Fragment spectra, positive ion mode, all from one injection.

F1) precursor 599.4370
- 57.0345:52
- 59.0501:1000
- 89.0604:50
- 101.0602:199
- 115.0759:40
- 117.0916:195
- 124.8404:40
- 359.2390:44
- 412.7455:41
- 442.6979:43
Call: [M+H]+ of C30H62O11; a weak lead is CC(O)COC(C)COC(C)COC(C)COC(C)COCC(C)OCC(C)OCC(C)OCC(C)OCC(C)O or something close to it. Likely class: Organooxygen compounds. Eluted at 17.4 min.
Fragment ions: 117.0916 C6H13O2+; 115.0759 C6H11O2+; 101.0602 C5H9O2+; 89.0604 C4H9O2+; 59.0501 C3H7O+; 57.0345 C3H5O+
Candidates for C30H62O11 [M+H]+, with the chance of each: 30% PPG (10), CC(O)COC(C)COC(C)COC(C)COC(C)COC(C)COC(C)COC(C)COC(C)COC(C)CO; 13% CC(O)COC(C)COC(C)COC(C)COC(C)COCC(C)OCC(C)OCC(C)OCC(C)OCC(C)O; 57% other

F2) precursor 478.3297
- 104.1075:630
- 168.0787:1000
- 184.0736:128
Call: Tentative composition C24H49NO6P+. Likely class: Glycerophospholipids. Eluted at 17.4 min.
Fragment ions: 184.0736 C5H15NO4P+; 168.0787 C5H15NO3P+; 104.1075 C5H14NO+

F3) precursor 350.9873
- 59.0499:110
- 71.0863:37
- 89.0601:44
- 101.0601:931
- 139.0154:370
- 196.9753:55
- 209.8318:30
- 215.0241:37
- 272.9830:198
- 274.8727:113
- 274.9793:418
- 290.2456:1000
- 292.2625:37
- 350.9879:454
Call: By mass alone: 101.0601 C5H9O2+, 59.0499 C3H7O+. Eluted at 17.4 min.

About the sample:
Organism: Bathymodiolus puteoserpentis
Acquired on: Q Exactive
Preparation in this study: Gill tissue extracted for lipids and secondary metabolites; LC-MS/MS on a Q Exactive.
Material: gill tissue
Study: Bathymodiolus comp
Tags: metabolomics
